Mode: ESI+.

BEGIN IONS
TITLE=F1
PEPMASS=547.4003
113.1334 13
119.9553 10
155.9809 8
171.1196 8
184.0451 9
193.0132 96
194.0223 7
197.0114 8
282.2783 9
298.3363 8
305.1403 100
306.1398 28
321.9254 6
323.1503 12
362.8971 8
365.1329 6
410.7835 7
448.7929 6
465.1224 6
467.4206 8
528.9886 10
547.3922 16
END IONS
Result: C33H55O6+; most likely C33H54O6 as [M+H]+. No structure assigned. Likely class: Benzene and substituted derivatives. Confidence 0.84. RT 13.0 min.
Annotated peaks: 113.1334 = C8H17+; 193.0132 = C9H5O5+; 305.1403 = C17H21O5+; 323.1503 = C17H23O6+
Possible structures for C33H54O6 [M+H]+ (probability): 0.30 trioctyl benzene-1,2,4-tricarboxylate, CCCCCCCCOC(=O)c1ccc(C(=O)OCCCCCCCC)c(C(=O)OCCCCCCCC)c1; 0.21 Tris(2-ethylhexyl)trimellitate, CCCCC(CC)COC(=O)c1ccc(C(=O)OCC(CC)CCCC)c(C(=O)OCC(CC)CCCC)c1; 0.49 something else

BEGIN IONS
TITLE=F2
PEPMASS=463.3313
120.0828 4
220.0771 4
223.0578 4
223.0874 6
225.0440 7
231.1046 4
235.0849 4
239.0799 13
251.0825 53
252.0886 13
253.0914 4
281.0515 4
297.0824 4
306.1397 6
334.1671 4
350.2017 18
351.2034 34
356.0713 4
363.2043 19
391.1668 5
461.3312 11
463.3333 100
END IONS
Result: Ion formula probably C30H43N2O2+. RT 13.1 min.

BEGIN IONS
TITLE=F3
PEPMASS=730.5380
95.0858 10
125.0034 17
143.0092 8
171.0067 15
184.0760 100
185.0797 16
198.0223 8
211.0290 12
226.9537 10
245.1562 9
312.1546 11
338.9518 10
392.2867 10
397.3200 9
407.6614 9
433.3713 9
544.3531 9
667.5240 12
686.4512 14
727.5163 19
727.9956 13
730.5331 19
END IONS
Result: C40H77NO8P+; most likely C40H76NO8P as [M+H]+. No structure assigned. Confidence 0.80. RT 13.1 min.
Annotated peaks: 95.0858 = C7H11+; 171.0067 = C3H8O6P+; 184.0760 = C12H10NO+; 433.3713 = C28H49O3+; 730.5331 = C40H77NO8P+ precursor

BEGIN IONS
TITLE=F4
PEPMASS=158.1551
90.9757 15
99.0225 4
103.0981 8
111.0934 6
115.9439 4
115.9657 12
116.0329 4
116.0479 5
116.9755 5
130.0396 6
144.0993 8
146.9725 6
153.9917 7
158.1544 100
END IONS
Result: Unknown. RT 13.2 min.

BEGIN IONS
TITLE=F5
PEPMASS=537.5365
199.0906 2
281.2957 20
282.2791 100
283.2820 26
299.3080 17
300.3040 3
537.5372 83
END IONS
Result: [M+H]+ of C34H68N2O2; a weak lead is N-[2-(hexadecanoylamino)ethyl]hexadecanamide, CCCCCCCCCCCCCCCC(=O)NCCNC(=O)CCCCCCCCCCCCCCC or something close to it. Likely class: Fatty Acyls. Confidence 0.68. RT 13.2 min.
Annotated peaks: 281.2957 = C18H37N2+; 282.2791 = C18H36NO+; 299.3080 = C18H39N2O+; 537.5372 = C34H69N2O2+ precursor
Possible structures for C34H68N2O2 [M+H]+ (probability): 0.68 N-[2-(hexadecanoylamino)ethyl]hexadecanamide, CCCCCCCCCCCCCCCC(=O)NCCNC(=O)CCCCCCCCCCCCCCC; 0.32 something else

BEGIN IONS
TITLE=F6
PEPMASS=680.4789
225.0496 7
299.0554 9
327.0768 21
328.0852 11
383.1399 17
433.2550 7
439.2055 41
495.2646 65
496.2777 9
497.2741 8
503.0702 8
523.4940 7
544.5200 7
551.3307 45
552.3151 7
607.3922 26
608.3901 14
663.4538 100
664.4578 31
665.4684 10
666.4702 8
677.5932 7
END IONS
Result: Tentatively Tris(2,4-di-tert-butylphenyl)phosphate, CC(C)(C)c1ccc(OP(=O)(Oc2ccc(C(C)(C)C)cc2C(C)(C)C)Oc2ccc(C(C)(C)C)cc2C(C)(C)C)c(C(C)(C)C)c1 (C42H63O4P, [M+NH4]+). Confidence 0.52. RT 14.0 min.
Annotated peaks: 439.2055 = C26H32O4P+; 551.3307 = C34H48O4P+; 607.3922 = C38H56O4P+ (C4H11N lost); 608.3901 = C37H55NO4P+ (C5H12 lost); 663.4538 = C42H64O4P+ (NH3 lost); 666.4702 = C41H65NO4P+ (CH2 lost)
Possible structures for C42H63O4P [M+NH4]+ (probability): 0.52 Tris(2,4-di-tert-butylphenyl)phosphate, CC(C)(C)c1ccc(OP(=O)(Oc2ccc(C(C)(C)C)cc2C(C)(C)C)Oc2ccc(C(C)(C)C)cc2C(C)(C)C)c(C(C)(C)C)c1; 0.48 something else

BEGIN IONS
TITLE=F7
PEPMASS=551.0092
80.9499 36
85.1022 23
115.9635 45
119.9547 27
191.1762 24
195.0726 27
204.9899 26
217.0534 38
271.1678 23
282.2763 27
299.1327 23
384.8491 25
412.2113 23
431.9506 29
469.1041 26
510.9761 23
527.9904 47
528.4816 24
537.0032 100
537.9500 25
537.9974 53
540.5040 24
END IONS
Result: Small ions: 85.1022 C6H13+. RT 14.1 min.

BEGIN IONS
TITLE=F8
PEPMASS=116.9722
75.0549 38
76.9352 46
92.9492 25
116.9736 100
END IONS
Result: Likely inorganic or metal-containing ion. Confidence 0.80. RT 14.2 min.

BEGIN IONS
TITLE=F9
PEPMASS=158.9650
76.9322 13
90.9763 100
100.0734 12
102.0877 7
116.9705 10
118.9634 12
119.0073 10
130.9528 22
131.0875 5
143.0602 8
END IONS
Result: Likely inorganic or metal-containing ion. Confidence 0.65. RT 14.2 min.

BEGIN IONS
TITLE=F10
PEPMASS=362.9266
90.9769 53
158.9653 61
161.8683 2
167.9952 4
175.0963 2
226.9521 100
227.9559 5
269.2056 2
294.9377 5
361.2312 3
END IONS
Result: Likely inorganic or metal-containing ion. Confidence 0.80. RT 14.6 min.

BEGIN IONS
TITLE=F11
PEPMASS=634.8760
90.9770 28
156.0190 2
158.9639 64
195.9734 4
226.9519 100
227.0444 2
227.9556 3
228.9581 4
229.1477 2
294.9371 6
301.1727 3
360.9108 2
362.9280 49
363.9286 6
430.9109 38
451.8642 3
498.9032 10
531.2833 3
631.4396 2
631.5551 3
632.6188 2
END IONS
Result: Likely inorganic or metal-containing ion. Confidence 0.80. RT 14.6 min.

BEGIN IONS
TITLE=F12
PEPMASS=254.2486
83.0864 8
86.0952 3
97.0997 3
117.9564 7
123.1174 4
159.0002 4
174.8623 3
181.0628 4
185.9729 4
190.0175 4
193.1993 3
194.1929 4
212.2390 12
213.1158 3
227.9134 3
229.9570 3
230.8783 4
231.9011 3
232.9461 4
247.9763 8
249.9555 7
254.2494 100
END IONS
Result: Ion formula probably C16H32NO+. RT 14.6 min.

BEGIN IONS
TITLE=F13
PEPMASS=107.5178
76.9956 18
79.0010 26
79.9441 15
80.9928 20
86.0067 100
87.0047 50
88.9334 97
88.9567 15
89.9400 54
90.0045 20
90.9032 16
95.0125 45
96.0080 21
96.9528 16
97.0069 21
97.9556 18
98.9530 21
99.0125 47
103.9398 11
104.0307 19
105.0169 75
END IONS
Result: Unassigned. RT 14.9 min.

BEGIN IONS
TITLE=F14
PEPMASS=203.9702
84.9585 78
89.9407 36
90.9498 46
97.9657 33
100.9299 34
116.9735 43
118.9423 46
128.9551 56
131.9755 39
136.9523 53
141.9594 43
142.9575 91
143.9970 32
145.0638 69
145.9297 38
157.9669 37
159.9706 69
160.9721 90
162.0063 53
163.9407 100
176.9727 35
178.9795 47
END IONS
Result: Likely inorganic or metal-containing ion. Confidence 0.65. RT 15.0 min.

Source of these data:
Mass spectrometer: maXis 4G
Study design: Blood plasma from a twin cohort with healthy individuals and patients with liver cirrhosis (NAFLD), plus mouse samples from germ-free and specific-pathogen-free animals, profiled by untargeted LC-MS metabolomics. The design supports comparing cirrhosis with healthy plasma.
Run type: blank
Project: Nobel twin study blood plasma
Accession: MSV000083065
